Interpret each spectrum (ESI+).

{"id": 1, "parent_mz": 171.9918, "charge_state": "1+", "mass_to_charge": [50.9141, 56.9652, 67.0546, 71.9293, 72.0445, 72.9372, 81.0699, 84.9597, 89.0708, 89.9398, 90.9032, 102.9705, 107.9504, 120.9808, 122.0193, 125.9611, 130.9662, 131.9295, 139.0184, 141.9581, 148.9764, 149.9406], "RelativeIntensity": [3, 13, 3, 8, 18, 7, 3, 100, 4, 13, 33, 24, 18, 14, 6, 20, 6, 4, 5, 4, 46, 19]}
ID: Reads as inorganic or metal-containing ion. Elutes at 0.4 min. Energy setting: 40.

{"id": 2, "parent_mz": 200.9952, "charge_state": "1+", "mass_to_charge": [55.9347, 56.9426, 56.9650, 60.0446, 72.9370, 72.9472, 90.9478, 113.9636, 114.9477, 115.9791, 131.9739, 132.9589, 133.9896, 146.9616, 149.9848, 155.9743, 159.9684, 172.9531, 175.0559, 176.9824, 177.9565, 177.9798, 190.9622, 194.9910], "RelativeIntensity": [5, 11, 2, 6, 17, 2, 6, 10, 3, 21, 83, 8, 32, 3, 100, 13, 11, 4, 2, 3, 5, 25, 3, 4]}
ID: Reads as inorganic or metal-containing ion. Elutes at 0.4 min. Energy setting: 40.

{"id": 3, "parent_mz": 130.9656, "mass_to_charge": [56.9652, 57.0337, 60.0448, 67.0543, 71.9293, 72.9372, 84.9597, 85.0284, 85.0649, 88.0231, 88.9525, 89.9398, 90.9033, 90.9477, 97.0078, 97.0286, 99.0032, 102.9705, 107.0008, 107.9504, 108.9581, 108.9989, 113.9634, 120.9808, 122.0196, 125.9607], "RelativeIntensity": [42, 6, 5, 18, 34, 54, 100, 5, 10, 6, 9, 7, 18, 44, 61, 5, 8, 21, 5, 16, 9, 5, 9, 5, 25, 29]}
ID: Reads as inorganic or metal-containing ion. Elutes at 0.4 min. Energy setting: 40.

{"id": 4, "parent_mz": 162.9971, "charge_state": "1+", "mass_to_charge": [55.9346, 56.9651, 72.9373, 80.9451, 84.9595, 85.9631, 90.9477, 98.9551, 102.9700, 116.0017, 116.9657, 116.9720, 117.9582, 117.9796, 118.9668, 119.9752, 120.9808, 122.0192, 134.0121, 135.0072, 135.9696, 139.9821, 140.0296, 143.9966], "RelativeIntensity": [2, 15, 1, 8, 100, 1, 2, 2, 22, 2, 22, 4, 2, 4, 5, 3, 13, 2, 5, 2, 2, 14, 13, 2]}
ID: Reads as inorganic or metal-containing ion. The spectrum may be mixed. Elutes at 0.4 min. Energy setting: 40.

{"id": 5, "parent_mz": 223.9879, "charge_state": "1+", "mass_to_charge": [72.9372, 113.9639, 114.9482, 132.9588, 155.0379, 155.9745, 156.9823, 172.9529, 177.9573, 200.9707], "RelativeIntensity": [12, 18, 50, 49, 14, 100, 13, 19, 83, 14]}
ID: Reads as inorganic or metal-containing ion. Elutes at 0.4 min. Energy setting: 40.

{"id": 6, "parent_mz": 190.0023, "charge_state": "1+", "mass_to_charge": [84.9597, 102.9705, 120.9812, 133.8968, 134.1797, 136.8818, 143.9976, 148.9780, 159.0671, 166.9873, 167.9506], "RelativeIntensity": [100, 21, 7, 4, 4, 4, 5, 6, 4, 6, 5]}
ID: Reads as inorganic or metal-containing ion. Elutes at 0.4 min. Energy setting: 40.

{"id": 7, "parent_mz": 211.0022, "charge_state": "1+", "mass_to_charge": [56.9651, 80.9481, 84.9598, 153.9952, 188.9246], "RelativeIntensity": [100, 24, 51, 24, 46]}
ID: Reads as inorganic or metal-containing ion. Elutes at 0.4 min. Energy setting: 40.

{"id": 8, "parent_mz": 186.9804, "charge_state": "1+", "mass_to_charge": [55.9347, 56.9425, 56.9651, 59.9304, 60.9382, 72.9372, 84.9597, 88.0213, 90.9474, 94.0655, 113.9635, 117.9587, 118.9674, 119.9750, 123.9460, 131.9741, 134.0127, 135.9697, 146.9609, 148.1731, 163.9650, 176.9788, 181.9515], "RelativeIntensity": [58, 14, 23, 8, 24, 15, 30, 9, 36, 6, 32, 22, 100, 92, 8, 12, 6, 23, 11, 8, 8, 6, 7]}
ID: Reads as inorganic or metal-containing ion. Elutes at 0.4 min. Energy setting: 40.

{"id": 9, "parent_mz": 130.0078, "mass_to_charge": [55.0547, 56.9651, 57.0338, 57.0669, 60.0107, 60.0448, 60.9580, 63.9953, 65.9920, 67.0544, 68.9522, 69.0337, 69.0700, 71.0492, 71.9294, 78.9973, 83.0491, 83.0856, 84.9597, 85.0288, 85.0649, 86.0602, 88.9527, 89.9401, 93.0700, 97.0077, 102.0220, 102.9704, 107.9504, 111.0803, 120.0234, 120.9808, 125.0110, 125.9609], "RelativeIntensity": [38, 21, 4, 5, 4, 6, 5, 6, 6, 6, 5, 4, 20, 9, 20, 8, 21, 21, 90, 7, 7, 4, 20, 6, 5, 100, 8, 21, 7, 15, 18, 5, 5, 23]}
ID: Unassigned. The spectrum may be mixed. Elutes at 0.4 min. Energy setting: 40.

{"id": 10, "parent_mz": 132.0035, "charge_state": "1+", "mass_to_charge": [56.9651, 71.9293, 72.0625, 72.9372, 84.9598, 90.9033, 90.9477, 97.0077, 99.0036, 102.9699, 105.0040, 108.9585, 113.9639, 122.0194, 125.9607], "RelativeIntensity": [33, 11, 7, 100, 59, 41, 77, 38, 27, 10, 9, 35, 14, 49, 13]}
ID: Reads as inorganic or metal-containing ion. The spectrum may be mixed. Elutes at 0.4 min. Energy setting: 40.

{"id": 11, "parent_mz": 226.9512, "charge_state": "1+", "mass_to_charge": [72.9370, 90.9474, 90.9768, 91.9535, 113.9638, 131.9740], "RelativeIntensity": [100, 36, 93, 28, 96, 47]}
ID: Reads as inorganic or metal-containing ion. The spectrum may be mixed. Elutes at 0.4 min. Energy setting: 40.

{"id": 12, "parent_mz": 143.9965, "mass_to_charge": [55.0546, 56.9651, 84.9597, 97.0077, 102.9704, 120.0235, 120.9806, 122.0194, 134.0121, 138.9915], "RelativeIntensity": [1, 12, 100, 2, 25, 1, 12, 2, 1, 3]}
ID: Reads as calcium adduct ion (CaC4H5N2Na+). Elutes at 0.4 min. Energy setting: 40.

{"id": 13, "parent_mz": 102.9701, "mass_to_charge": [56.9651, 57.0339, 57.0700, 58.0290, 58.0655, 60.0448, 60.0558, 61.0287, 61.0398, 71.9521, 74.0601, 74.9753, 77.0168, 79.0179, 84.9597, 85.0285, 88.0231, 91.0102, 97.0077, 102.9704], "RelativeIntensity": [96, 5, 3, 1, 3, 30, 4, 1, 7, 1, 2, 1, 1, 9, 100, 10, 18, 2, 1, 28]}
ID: Losses from the precursor: H2O to 84.9597, CH2O2 to 56.9651. Elutes at 0.4 min. Energy setting: 40.

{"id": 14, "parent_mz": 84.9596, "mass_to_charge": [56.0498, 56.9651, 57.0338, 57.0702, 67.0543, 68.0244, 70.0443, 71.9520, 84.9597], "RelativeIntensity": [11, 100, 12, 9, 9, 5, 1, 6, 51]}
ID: Losses from the precursor: CO to 56.9651. Elutes at 0.5 min. Energy setting: 40.

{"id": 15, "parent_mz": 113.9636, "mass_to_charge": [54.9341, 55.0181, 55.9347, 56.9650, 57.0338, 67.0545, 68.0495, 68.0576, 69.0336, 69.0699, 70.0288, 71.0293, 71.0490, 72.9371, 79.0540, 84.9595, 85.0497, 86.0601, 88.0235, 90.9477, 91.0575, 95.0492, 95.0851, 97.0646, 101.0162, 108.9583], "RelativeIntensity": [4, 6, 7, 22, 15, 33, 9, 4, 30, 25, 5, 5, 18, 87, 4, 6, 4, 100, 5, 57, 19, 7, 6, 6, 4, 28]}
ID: Reads as iron adduct ion (FeC2H4NO+). A better scan would help confirm this. Elutes at 0.5 min. Energy setting: 40.

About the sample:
Sample origin: Canis lupus familiaris
MS platform: Thermo Q Exactive Orbitrap
Sample: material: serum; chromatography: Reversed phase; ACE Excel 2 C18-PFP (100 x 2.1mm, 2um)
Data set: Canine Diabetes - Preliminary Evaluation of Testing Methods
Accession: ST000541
